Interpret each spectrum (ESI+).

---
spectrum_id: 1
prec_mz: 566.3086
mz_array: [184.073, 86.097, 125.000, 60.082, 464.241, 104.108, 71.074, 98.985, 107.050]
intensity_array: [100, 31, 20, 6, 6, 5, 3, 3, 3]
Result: Ranked ion formulas (unconfirmed): C26H49NO10P+, score 0.51; C31H45NNaO7+, score 0.36. Assuming C26H49NO10P+: main product ions: 464.241 C21H39NO8P+, 184.073 C5H15NO4P+, 125.000 C2H6O4P+, 104.108 C5H14NO+, 86.097 C5H12N+, 60.082 C3H10N+. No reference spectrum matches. CE 27.5.

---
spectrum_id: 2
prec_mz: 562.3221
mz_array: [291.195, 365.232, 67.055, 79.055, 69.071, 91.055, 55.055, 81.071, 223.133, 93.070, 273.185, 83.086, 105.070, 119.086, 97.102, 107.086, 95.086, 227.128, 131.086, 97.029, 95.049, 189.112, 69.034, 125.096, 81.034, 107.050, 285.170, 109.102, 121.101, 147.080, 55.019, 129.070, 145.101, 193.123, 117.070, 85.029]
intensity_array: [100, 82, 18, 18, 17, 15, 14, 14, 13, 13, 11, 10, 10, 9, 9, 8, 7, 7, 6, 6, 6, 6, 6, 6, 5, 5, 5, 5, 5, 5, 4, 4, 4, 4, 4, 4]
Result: C27H48NO11+; most likely C27H44O11 as [M+NH4]+. No structure assigned. CE 27.5.

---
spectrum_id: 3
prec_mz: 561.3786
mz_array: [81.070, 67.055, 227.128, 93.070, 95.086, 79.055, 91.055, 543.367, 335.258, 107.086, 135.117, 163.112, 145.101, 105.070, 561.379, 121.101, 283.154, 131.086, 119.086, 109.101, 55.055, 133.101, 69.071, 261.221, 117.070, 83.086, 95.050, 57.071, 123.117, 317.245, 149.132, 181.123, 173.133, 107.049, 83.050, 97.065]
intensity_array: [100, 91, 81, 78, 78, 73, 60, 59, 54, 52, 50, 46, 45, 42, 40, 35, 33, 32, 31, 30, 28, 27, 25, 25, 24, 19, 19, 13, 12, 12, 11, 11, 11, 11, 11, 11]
ann: ["C6H9+", "C5H7+", "C12H19O4+", "C7H9+", "C7H11+", "C6H7+", "C7H7+", null, "C21H35O3+", "C8H11+", "C10H15+", "C11H15O+", "C11H13+", "C8H9+", "C33H53O7+ precursor", "C9H13+", null, "C10H11+", "C9H11+", "C8H13+", "C4H7+", "C10H13+", "C5H9+", null, "C9H9+", "C6H11+", "C6H7O+", "C4H9+", "C9H15+", null, "C11H17+", "C11H17O2+", "C13H17+", "C7H7O+", "C5H7O+", "C6H9O+"]
Result: C33H53O7+; most likely C33H52O7 as [M+H]+. No structure assigned. CE 27.5.

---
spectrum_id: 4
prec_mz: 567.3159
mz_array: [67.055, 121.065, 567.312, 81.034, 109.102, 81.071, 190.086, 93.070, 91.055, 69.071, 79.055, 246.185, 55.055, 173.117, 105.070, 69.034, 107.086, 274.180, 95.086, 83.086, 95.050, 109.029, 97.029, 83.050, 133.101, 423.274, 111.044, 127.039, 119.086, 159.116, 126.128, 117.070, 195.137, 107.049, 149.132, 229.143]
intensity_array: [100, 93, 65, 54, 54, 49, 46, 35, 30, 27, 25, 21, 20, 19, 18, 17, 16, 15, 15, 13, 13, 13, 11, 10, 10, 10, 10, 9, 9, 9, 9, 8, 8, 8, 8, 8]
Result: By mass alone: 173.117 C9H17O3+, 149.132 C11H17+, 133.101 C10H13+, 127.039 C6H7O3+, 126.128 C8H16N+, 121.065 C8H9O+, 119.086 C9H11+, 117.070 C9H9+, 111.044 C6H7O2+, 109.102 C8H13+, 109.029 C6H5O2+, 107.086 C8H11+, 107.049 C7H7O+, 105.070 C8H9+, 97.029 C5H5O2+, 95.086 C7H11+, 95.050 C6H7O+, 93.070 C7H9+, 91.055 C7H7+, 83.086 C6H11+, 83.050 C5H7O+, 81.071 C6H9+, 81.034 C5H5O+, 79.055 C6H7+. No formula scored well. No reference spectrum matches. CE 27.5.

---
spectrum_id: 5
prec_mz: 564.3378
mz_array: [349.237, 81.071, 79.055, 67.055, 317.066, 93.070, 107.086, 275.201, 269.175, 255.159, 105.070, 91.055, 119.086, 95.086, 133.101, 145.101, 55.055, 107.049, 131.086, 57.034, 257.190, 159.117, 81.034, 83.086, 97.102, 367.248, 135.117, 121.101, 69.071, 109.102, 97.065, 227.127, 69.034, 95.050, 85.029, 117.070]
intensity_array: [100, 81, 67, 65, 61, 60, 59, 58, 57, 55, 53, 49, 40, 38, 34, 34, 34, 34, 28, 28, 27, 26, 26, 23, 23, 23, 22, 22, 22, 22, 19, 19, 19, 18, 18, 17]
ann: [null, "C6H9+", "C6H7+", "C5H7+", null, "C7H9+", "C8H11+", "C18H27O2+", "C15H25O4+", "C14H23O4+", "C8H9+", "C7H7+", "C9H11+", "C7H11+", "C10H13+", "C11H13+", "C4H7+", "C7H7O+", "C10H11+", "C3H5O+", "C18H25O+", "C12H15+", "C5H5O+", "C6H11+", "C7H13+", "C21H35O5+", "C10H15+", "C9H13+", "C5H9+", "C8H13+", "C6H9O+", null, "C4H5O+", "C6H7O+", "C4H5O2+", "C9H9+"]
Result: C27H50NO11+; most likely C27H46O11 as [M+NH4]+. No structure assigned. CE 27.5.

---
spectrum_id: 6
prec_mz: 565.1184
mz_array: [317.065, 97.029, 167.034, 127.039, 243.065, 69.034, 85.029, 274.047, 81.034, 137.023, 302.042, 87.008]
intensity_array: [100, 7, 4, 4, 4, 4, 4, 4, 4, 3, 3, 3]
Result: Composition C25H25O15+; not identified further. CE 27.5.

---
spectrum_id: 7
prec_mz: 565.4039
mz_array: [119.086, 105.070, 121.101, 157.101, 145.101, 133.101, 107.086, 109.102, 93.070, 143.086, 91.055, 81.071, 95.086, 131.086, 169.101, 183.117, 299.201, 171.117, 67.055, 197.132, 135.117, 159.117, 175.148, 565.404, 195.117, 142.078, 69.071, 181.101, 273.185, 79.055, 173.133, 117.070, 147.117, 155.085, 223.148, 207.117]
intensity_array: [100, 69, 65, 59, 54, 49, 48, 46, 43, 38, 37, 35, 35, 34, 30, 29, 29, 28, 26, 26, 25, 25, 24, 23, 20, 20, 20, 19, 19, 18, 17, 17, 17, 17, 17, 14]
ann: ["C9H11+", "C8H9+", "C9H13+", "C12H13+", "C11H13+", "C10H13+", "C8H11+", "C8H13+", "C7H9+", "C11H11+", "C7H7+", "C6H9+", "C7H11+", "C10H11+", "C13H13+", "C14H15+", "C20H27O2+", "C13H15+", "C5H7+", "C15H17+", "C10H15+", "C12H15+", "C13H19+", "C40H53O2+ precursor", "C15H15+", "C11H10+•", "C5H9+", "C14H13+", "C18H25O2+", "C6H7+", "C13H17+", "C9H9+", "C11H15+", "C12H11+", null, "C16H15+"]
Result: [M+H]+ of C40H52O2; a weak lead is CC(C#CC1=C(C)CC(O)CC1(C)C)=CC=CC(C)=CC=CC=C(C)C=CC=C(C)C#CC1C(C)=CC(O)CC1(C)C or something close to it. Likely class: Prenol lipids. CE 27.5.
Possible structures (probability): violaxanthin, CC(C=CC=C(C)C=CC12OC1(C)CC(O)CC2(C)C)=CC=CC=C(C)C=CC=C(C)C=CC12OC1(C)CC(O)CC2(C)C as [M+H-2H2O]+, p=0.05 | CC(C#CC1=C(C)CC(O)CC1(C)C)=CC=CC(C)=CC=CC=C(C)C=CC=C(C)C#CC1C(C)=CC(O)CC1(C)C as [M+H]+, p=0.05 | none of these, p=0.90

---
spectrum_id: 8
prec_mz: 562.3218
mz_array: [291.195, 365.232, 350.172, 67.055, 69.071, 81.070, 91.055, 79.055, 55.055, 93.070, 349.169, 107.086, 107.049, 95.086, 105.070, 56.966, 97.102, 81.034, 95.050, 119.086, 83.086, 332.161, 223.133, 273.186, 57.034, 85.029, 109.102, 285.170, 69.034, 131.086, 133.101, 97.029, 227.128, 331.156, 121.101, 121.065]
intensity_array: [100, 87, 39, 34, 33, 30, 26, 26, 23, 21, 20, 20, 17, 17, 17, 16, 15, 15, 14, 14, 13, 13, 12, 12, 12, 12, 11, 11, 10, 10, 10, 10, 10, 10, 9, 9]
ann: [null, null, null, "C5H7+", "C5H9+", "C6H9+", "C7H7+", "C6H7+", "C4H7+", "C7H9+", null, "C8H11+", "C7H7O+", "C7H11+", "C8H9+", null, "C7H13+", "C5H5O+", "C6H7O+", "C9H11+", "C6H11+", null, "C13H19O3+", "C18H25O2+", "C3H5O+", "C4H5O2+", "C8H13+", "C15H25O5+", "C4H5O+", "C10H11+", "C10H13+", "C5H5O2+", "C12H19O4+", null, "C9H13+", "C8H9O+"]
Result: C27H48NO11+; most likely C27H44O11 as [M+NH4]+. No structure assigned. CE 27.5.

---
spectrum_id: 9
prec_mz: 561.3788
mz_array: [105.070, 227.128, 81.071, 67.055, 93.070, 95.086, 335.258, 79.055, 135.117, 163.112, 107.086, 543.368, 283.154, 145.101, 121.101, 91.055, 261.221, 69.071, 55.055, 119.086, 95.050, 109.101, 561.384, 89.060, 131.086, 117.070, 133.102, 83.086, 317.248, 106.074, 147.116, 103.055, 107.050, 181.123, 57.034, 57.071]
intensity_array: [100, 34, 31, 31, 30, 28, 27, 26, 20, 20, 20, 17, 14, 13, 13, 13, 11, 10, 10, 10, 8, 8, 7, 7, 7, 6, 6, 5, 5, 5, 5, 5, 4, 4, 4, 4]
ann: ["C8H9+", "C12H19O4+", "C6H9+", "C5H7+", "C7H9+", "C7H11+", "C21H35O3+", "C6H7+", "C10H15+", "C11H15O+", "C8H11+", "C33H51O6+ (loss of H2O)", null, "C11H13+", "C9H13+", "C7H7+", "C18H29O+", "C5H9+", "C4H7+", "C9H11+", "C6H7O+", "C8H13+", "C33H53O7+ precursor", null, "C10H11+", "C9H9+", "C10H13+", "C6H11+", "C21H33O2+", null, null, "C8H7+", "C7H7O+", "C11H17O2+", "C3H5O+", "C4H9+"]
Result: C33H53O7+; most likely C33H52O7 as [M+H]+. No structure assigned. CE 27.5.

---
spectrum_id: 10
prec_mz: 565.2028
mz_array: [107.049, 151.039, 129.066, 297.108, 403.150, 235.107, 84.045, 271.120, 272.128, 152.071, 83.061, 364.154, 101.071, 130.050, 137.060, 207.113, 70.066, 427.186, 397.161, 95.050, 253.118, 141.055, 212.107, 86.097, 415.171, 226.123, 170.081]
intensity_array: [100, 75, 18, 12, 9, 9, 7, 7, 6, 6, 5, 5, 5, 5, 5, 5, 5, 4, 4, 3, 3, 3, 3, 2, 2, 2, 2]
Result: By mass alone: 152.071 C8H10NO2+, 151.039 C8H7O3+, 129.066 C5H9N2O2+, 107.049 C7H7O+, 84.045 C4H6NO+, 83.061 C4H7N2+. No formula scored well. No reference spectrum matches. CE 27.5.

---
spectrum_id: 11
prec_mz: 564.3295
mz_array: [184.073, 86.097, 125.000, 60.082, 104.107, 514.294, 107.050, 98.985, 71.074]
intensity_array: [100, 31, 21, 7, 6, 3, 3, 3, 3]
ann: ["C5H15NO4P+", "C5H12N+", "C2H6O4P+", "C3H10N+", "C5H14NO+", null, null, null, null]
Result: C27H51NO9P+; most likely C27H50NO9P as [M+H]+. No structure assigned. Likely class: Glycerophospholipids. CE 27.5.

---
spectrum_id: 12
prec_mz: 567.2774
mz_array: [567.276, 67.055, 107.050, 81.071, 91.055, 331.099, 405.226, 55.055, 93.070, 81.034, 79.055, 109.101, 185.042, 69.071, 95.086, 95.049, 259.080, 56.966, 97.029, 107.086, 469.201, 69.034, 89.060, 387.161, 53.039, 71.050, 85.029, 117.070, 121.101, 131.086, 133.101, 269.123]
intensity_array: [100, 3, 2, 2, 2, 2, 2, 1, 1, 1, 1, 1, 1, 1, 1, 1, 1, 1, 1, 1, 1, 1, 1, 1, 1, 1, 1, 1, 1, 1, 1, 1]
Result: Precursor loses C6H10O5 to 405.226. By mass alone: 131.086 C10H11+, 121.101 C9H13+, 117.070 C9H9+, 109.101 C8H13+, 107.086 C8H11+, 107.050 C7H7O+, 97.029 C5H5O2+, 95.086 C7H11+, 95.049 C6H7O+, 93.070 C7H9+, 91.055 C7H7+, 89.060 C4H9O2+, 85.029 C4H5O2+, 81.071 C6H9+, 81.034 C5H5O+, 79.055 C6H7+, 71.050 C4H7O+. No formula scored well. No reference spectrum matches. CE 27.5.

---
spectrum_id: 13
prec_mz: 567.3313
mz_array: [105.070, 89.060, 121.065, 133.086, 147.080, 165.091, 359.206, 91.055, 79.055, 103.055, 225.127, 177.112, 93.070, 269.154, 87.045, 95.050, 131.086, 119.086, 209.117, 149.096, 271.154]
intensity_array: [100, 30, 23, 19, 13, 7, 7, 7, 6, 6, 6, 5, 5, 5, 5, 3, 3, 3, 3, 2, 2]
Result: Ranked ion formulas (unconfirmed): C34H47O7+, score 0.88. Assuming C34H47O7+: fragments: 359.206 C18H31O7+, 269.154 C18H21O2+, 165.091 C10H13O2+, 147.080 C10H11O+, 121.065 C8H9O+, 105.070 C8H9+, 103.055 C8H7+, 93.070 C7H9+, 91.055 C7H7+, 87.045 C4H7O2+, 79.055 C6H7+. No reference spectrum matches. CE 27.5.

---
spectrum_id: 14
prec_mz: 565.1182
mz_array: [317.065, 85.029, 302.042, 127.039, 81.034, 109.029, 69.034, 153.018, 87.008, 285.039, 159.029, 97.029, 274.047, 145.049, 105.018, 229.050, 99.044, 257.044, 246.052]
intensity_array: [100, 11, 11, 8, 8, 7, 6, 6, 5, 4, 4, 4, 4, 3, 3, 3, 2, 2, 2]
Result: Composition C25H25O15+; not identified further. CE 27.5.

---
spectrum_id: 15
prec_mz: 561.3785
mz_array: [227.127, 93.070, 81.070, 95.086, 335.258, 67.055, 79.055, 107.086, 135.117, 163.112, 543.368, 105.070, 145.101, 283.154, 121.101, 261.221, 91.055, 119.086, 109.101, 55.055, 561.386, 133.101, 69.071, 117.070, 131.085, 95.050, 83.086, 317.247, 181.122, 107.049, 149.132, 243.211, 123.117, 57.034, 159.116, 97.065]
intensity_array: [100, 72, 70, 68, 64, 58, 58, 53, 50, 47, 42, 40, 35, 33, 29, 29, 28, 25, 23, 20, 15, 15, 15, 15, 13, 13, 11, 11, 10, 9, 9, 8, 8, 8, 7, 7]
ann: ["C12H19O4+", "C7H9+", "C6H9+", "C7H11+", "C21H35O3+", "C5H7+", "C6H7+", "C8H11+", "C10H15+", "C11H15O+", "C33H51O6+ (loss of H2O)", "C8H9+", "C11H13+", null, "C9H13+", "C18H29O+", "C7H7+", "C9H11+", "C8H13+", "C4H7+", "C33H53O7+ precursor", "C10H13+", "C5H9+", "C9H9+", "C10H11+", "C6H7O+", "C6H11+", null, "C11H17O2+", "C7H7O+", "C11H17+", "C18H27+", "C9H15+", "C3H5O+", "C12H15+", "C6H9O+"]
Result: C33H53O7+; most likely C33H52O7 as [M+H]+. No structure assigned. CE 27.5.

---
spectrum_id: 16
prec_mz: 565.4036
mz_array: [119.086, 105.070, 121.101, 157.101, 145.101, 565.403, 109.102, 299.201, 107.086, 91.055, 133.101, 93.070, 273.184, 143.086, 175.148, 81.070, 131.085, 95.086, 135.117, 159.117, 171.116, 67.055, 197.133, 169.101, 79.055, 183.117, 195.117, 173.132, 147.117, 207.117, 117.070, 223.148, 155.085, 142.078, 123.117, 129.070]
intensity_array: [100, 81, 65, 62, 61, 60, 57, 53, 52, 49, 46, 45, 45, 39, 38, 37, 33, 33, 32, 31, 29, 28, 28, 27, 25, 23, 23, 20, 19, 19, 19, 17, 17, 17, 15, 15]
ann: ["C9H11+", "C8H9+", "C9H13+", "C12H13+", "C11H13+", "C40H53O2+ precursor", "C8H13+", "C20H27O2+", "C8H11+", "C7H7+", "C10H13+", "C7H9+", null, "C11H11+", "C13H19+", "C6H9+", "C10H11+", "C7H11+", "C10H15+", "C12H15+", "C13H15+", "C5H7+", "C15H17+", "C13H13+", "C6H7+", "C14H15+", "C15H15+", null, "C11H15+", "C16H15+", "C9H9+", "C17H19+", "C12H11+", "C11H10+•", "C9H15+", "C10H9+"]
Result: [M+H]+ of C40H52O2; a weak lead is CC(C#CC1=C(C)CC(O)CC1(C)C)=CC=CC(C)=CC=CC=C(C)C=CC=C(C)C#CC1C(C)=CC(O)CC1(C)C or something close to it. Likely class: Prenol lipids. CE 27.5.
Possible structures (probability): violaxanthin, CC(C=CC=C(C)C=CC12OC1(C)CC(O)CC2(C)C)=CC=CC=C(C)C=CC=C(C)C=CC12OC1(C)CC(O)CC2(C)C as [M+H-2H2O]+, p=0.05 | CC(C#CC1=C(C)CC(O)CC1(C)C)=CC=CC(C)=CC=CC=C(C)C=CC=C(C)C#CC1C(C)=CC(O)CC1(C)C as [M+H]+, p=0.05 | none of these, p=0.90

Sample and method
Species named by the depositors: Cucurbita moschata
Acquired on: Q Exactive
Study: Reference metabolome of Cucurbita moschata, several tissues, redundant spectra removed
